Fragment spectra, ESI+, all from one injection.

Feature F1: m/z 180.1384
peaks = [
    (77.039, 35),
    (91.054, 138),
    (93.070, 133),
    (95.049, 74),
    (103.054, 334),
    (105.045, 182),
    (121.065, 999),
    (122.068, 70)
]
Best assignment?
[M]+ of C11H18NO, probably Candicine, C[N+](C)(C)CCc1ccc(O)cc1. Likely class: Benzene and substituted derivatives. It comes off at 0.4 min.
Peak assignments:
91.054 C7H7+ benzyl/tropylium
93.070 C7H9+ (C4H9NO lost)
95.049 C6H7O+ (*c1ccc(O)cc1)
103.054 C8H7+ (C3H11NO lost)
121.065 C8H9O+ (*CCc1ccc(O)cc1)
Ranked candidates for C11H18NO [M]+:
Candicine, C[N+](C)(C)CCc1ccc(O)cc1: 0.82
none of these: 0.18

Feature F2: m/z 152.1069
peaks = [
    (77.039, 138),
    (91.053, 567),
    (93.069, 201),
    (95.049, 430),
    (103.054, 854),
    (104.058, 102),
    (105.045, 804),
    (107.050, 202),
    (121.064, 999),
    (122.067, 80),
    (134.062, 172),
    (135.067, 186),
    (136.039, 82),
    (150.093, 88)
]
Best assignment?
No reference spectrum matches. No confident formula. Precursor loses CH5N to 121.064, C2H7N to 107.050. Fragments with one fitting formula: 95.049 C6H7O+, 93.069 C7H9+, 77.039 C6H5+. It comes off at 0.4 min.

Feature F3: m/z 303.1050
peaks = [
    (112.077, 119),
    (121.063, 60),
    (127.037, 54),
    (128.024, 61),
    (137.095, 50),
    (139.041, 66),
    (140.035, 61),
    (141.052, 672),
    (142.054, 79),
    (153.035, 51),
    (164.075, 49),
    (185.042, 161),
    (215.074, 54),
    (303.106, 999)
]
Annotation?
Likely formula C11H20O8 ([M+Na]+, ion C11H20NaO8+). A better scan would help confirm this. It comes off at 0.4 min.
Peak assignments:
121.063 C6H10NaO+
127.037 C4H8NaO3+
137.095 C9H13O+
141.052 C5H10NaO3+
185.042 C6H10NaO5+
303.106 C11H20NaO8+ precursor

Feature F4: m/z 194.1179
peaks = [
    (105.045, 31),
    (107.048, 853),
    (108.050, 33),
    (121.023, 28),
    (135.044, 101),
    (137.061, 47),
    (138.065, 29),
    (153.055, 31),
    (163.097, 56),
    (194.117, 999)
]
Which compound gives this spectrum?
Ion formula probably C11H16NO2+. The call may need more than this one scan. It comes off at 0.6 min.
Peak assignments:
107.048 C7H7O+ (C4H9NO lost)
135.044 C8H7O2+ (C3H9N lost)
194.117 C11H16NO2+ precursor

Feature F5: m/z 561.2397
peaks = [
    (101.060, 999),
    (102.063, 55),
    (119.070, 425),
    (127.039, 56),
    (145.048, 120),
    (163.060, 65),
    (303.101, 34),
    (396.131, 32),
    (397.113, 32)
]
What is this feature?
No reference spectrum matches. No confident formula. Fragments with one fitting formula: 163.060 C6H11O5+, 127.039 C6H7O3+, 119.070 C5H11O3+, 101.060 C5H9O2+. It comes off at 0.6 min.

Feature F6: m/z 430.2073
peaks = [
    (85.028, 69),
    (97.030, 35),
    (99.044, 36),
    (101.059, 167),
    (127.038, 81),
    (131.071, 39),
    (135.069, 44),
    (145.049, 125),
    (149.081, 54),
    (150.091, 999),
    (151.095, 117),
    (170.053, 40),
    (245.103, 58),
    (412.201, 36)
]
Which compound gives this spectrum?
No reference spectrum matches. No confident formula. Fragments with one fitting formula: 145.049 C6H9O4+, 101.059 C5H9O2+, 85.028 C4H5O2+. It comes off at 0.7 min.

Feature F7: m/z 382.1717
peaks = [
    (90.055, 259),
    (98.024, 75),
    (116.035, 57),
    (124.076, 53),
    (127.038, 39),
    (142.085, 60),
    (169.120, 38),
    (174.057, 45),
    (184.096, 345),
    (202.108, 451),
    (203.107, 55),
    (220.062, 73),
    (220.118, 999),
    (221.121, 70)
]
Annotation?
[M+H]+ of C15H27NO10; a weak lead is CC(C)(COC1OC(CO)C(O)C(O)C1O)C(O)C(=O)NCCC(=O)O or something close to it. Likely class: Fatty Acyls. It comes off at 0.7 min.
Peak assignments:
90.055 C3H8NO2+
98.024 C4H4NO2+
116.035 C4H6NO3+
124.076 C7H10NO+
142.085 C7H12NO2+
184.096 C9H14NO3+
202.108 C9H16NO4+
203.107 C13H15O2+
220.118 C9H18NO5+
Ranked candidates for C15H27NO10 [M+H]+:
CC(C)(COC1OC(CO)C(O)C(O)C1O)C(O)C(=O)NCCC(=O)O: 0.22
none of these: 0.78

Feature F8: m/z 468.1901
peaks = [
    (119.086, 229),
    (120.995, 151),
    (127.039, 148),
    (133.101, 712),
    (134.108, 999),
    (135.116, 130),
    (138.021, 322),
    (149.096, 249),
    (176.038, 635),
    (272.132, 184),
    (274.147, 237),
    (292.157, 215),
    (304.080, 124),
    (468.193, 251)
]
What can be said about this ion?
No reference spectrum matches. No confident formula. Precursor loses C6H8O6 to 292.157. Fragments with one fitting formula: 149.096 C10H13O+, 133.101 C10H13+, 127.039 C6H7O3+, 119.086 C9H11+. It comes off at 1.3 min.

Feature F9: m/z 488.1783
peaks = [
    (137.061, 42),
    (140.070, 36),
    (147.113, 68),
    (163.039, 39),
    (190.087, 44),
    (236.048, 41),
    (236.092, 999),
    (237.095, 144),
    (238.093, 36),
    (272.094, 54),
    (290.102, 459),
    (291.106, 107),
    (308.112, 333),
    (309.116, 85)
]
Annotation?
Likely formula C21H29NO12 ([M+H]+, ion C21H30NO12+). It comes off at 1.4 min.
Peak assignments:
190.087 C11H12NO2+
236.092 C12H14NO4+
290.102 C15H16NO5+
308.112 C15H18NO6+

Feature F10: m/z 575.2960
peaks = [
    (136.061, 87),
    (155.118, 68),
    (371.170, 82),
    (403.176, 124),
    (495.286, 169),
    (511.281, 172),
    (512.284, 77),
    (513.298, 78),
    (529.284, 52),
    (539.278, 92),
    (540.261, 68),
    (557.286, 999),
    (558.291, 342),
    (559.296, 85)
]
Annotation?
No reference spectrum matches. No confident formula. Precursor loses H2O to 557.286. Fragments with one fitting formula: 155.118 C8H15N2O+. It comes off at 1.4 min.

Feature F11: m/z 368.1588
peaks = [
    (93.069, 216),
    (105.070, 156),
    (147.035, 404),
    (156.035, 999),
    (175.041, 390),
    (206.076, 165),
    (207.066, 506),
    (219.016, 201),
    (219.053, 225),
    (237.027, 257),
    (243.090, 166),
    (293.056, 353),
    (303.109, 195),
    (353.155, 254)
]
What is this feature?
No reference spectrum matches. No confident formula. Fragments with one fitting formula: 105.070 C8H9+. It comes off at 1.5 min.

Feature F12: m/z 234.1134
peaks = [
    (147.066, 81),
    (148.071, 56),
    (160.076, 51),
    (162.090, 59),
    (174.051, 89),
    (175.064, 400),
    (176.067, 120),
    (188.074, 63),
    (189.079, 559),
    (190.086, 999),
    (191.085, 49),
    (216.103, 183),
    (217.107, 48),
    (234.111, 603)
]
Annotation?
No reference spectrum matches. No confident formula. Precursor loses H2O to 216.103. It comes off at 1.9 min.

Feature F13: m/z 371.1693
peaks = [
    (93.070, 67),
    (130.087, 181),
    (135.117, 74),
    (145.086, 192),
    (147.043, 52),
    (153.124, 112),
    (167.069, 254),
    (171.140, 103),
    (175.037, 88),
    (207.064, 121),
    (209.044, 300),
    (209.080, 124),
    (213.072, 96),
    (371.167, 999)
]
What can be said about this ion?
Ion formula probably C16H28NaO8+. A better scan would help confirm this. It comes off at 2.0 min.

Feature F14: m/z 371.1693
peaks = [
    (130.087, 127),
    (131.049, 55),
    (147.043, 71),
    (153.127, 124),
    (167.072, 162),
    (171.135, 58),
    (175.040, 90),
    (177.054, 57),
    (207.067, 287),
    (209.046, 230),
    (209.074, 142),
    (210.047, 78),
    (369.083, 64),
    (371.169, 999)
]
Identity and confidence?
Ion formula probably C16H28NaO8+. A better scan would help confirm this. It comes off at 2.0 min.

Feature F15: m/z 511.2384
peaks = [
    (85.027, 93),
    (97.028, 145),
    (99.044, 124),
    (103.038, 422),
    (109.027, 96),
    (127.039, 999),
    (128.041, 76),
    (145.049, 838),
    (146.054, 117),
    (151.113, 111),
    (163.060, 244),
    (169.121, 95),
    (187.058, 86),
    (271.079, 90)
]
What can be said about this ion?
Likely formula C22H38O13 ([M+H]+, ion C22H39O13+). It comes off at 2.0 min.
Peak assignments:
97.028 C5H5O2+
99.044 C5H7O2+
103.038 C4H7O3+
127.039 C6H7O3+
145.049 C6H9O4+
163.060 C6H11O5+

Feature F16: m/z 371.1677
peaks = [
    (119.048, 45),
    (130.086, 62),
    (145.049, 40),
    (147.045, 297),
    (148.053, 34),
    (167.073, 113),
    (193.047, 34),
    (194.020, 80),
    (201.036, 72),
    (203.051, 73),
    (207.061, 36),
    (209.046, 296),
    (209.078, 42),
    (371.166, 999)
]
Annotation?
Ion formula C16H28NaO8+; adduct and structure open. A better scan would help confirm this. It comes off at 2.1 min.

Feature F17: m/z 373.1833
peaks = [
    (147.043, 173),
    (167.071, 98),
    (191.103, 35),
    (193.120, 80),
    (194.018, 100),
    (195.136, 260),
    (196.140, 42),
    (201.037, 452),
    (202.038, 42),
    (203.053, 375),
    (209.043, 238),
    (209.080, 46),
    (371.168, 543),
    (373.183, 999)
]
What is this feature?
Likely formula C16H30O8 ([M+Na]+, ion C16H30NaO8+). Likely class: Fatty Acyls. It comes off at 2.2 min.
Peak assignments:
147.043 C9H7O2+
167.071 C9H11O3+
193.120 C10H18NaO2+
195.136 C10H20NaO2+
201.037 C6H10NaO6+
203.053 C6H12NaO6+
373.183 C16H30NaO8+ precursor

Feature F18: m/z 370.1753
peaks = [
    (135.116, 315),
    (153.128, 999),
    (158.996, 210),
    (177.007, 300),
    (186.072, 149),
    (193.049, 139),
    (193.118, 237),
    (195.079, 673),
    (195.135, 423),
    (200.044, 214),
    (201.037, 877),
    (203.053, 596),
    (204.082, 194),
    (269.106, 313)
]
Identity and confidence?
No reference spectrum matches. No confident formula. Fragments with one fitting formula: 153.128 C10H17O+. It comes off at 2.2 min.

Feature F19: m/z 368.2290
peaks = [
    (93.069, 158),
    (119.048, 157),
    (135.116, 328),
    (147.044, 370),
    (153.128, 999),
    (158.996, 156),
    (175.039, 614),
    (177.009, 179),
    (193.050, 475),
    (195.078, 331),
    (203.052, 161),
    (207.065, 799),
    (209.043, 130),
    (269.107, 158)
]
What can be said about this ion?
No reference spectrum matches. No confident formula. Fragments with one fitting formula: 135.116 C10H15+, 93.069 C7H9+. It comes off at 2.3 min.

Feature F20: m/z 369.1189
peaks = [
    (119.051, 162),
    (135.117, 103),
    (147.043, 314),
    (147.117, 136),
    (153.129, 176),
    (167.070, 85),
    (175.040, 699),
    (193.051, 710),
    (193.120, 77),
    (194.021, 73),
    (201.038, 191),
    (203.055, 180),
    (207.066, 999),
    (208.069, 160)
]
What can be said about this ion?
Ion formula C17H21O9+; adduct and structure open. A better scan would help confirm this. It comes off at 2.4 min.

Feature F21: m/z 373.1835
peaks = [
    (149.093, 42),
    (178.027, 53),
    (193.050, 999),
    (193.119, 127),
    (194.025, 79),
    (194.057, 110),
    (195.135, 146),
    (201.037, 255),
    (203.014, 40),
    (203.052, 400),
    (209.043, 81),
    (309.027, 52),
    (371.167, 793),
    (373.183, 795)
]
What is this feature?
Likely formula C16H30O8 ([M+Na]+, ion C16H30NaO8+). Likely class: Fatty Acyls. A better scan would help confirm this. It comes off at 2.4 min.
Peak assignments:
149.093 C8H14NaO+
193.050 C10H9O4+
193.119 C10H18NaO2+
194.057 C10H10O4+•
195.135 C10H20NaO2+
201.037 C6H10NaO6+
203.052 C6H12NaO6+
373.183 C16H30NaO8+ precursor

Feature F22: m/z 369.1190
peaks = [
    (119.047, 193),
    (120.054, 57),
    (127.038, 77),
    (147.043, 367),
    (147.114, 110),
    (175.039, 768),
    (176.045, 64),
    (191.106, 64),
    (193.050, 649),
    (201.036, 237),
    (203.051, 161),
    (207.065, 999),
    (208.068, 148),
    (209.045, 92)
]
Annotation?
Likely formula C17H20O9 ([M+H]+, ion C17H21O9+). A better scan would help confirm this. It comes off at 2.4 min.
Peak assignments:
127.038 C6H7O3+
175.039 C10H7O3+
191.106 C12H15O2+
193.050 C10H9O4+
207.065 C11H11O4+
209.045 C10H9O5+
Ranked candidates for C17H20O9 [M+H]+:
3-O-Feruloylquinic acid, COc1cc(C=CC(=O)OC2CC(O)(C(=O)O)CC(O)C2O)ccc1O: 0.18
Methyl chlorogenate, COC(=O)C1(O)CC(O)C(O)C(OC(=O)C=Cc2ccc(O)c(O)c2)C1: 0.07
none of these: 0.75

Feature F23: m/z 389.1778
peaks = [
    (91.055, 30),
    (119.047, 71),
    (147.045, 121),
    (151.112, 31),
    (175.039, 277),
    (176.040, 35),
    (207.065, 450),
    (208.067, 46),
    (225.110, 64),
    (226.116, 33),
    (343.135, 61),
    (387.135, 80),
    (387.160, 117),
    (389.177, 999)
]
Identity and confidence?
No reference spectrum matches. No confident formula. Precursor loses C2H6O to 343.135. Fragments with one fitting formula: 151.112 C10H15O+, 91.055 C7H7+. It comes off at 2.4 min.

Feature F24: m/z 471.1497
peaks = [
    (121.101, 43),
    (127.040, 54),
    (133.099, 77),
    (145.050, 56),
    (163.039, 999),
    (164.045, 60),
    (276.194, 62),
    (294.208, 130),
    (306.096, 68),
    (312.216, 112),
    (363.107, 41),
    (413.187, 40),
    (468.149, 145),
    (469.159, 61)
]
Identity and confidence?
Ion formula probably C21H27O12+. It comes off at 2.5 min.
Peak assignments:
121.101 C9H13+
145.050 C6H9O4+
163.039 C9H7O3+
363.107 C18H19O8+

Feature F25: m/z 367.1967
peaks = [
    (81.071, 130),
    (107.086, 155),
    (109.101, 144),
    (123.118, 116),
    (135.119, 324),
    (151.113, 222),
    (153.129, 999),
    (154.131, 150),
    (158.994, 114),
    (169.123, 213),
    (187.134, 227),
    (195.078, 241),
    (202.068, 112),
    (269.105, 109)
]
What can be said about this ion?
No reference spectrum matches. No confident formula. Fragments with one fitting formula: 109.101 C8H13+. It comes off at 2.6 min.

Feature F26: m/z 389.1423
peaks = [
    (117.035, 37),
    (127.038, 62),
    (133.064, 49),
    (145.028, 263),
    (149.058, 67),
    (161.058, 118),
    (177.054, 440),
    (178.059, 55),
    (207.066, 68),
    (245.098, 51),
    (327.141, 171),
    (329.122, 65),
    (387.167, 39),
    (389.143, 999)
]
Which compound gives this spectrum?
Likely formula C15H26O10 ([M+Na]+, ion C15H26NaO10+). A better scan would help confirm this. It comes off at 2.7 min.
Peak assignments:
127.038 C6H7O3+
145.028 C9H5O2+
177.054 C10H9O3+
327.141 C14H24NaO7+ (CH2O3 lost)
389.143 C15H26NaO10+ precursor
Ranked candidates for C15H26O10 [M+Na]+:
CC(C)OC1OC(COC(=O)CC(C)(O)CC(=O)O)C(O)C(O)C1O: 0.17
CC(C)OC1OC(CO)C(OC(=O)CC(C)(O)CC(=O)O)C(O)C1O: 0.04
none of these: 0.79

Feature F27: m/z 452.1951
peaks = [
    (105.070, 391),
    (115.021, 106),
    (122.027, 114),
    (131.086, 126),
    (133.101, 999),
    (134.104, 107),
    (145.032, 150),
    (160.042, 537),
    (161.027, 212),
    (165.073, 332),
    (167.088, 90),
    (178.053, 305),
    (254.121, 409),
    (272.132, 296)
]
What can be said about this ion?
Ion formula probably C19H34NO9S+. It comes off at 2.8 min.
Peak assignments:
105.070 C8H9+
115.021 C5H7OS+
122.027 C3H8NO2S+
131.086 C10H11+
133.101 C10H13+
145.032 C6H9O2S+
160.042 C6H10NO2S+
161.027 C6H9O3S+
165.073 C10H13S+
167.088 C10H15S+
178.053 C6H12NO3S+
254.121 C13H20NO2S+
272.132 C13H22NO3S+

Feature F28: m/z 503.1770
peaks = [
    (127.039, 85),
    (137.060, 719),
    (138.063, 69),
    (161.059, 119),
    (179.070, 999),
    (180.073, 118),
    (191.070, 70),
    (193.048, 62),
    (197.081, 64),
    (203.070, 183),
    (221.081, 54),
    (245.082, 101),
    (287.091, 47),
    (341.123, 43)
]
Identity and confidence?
Ion formula probably C22H31O13+. It comes off at 2.8 min.
Peak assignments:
127.039 C6H7O3+
137.060 C8H9O2+
161.059 C10H9O2+
179.070 C10H11O3+
191.070 C11H11O3+
197.081 C10H13O4+
203.070 C12H11O3+
221.081 C12H13O4+
341.123 C16H21O8+

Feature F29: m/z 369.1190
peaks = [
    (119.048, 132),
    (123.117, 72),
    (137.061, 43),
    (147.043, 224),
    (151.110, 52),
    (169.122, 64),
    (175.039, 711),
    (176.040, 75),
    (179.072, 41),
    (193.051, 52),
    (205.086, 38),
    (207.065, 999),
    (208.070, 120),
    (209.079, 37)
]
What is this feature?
Likely formula C17H20O9 ([M+H]+, ion C17H21O9+). Likely class: Cinnamic acids and derivatives. A better scan would help confirm this. It comes off at 2.9 min.
Peak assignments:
123.117 C9H15+
147.043 C9H7O2+
169.122 C10H17O2+
175.039 C10H7O3+
207.065 C11H11O4+
Ranked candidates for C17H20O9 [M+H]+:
Methyl chlorogenate, COC(=O)C1(O)CC(O)C(O)C(OC(=O)C=Cc2ccc(O)c(O)c2)C1: 0.30
Methyl-4-O-caffeoylquinate, COC(=O)C1(O)CC(O)C(OC(=O)C=Cc2ccc(O)c(O)c2)C(O)C1: 0.09
3-O-caffeoyl-1-methylquinic acid, COC1(C(=O)O)CC(O)C(O)C(OC(=O)C=Cc2ccc(O)c(O)c2)C1: 0.05
COC1(C(=O)O)CC(O)C(OC(=O)C=Cc2ccc(O)c(O)c2)C(O)C1: 0.03
COC1(C(=O)O)CCC(OC(=O)C=Cc2ccc(O)c(O)c2)C(O)C1O: 0.03
none of these: 0.50

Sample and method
Source given for the study: food metagenome
MS platform: maXis
Preparation in this study: Standard ethanol extraction; C18 reversed-phase UHPLC; Bruker maXis Impact QTOF, positive polarity data-dependent LC-MS/MS.
Sample: extract: ethanol; method: dilution 1x
Project: GFOP - Food - Plate16 fruit/veg
Keywords: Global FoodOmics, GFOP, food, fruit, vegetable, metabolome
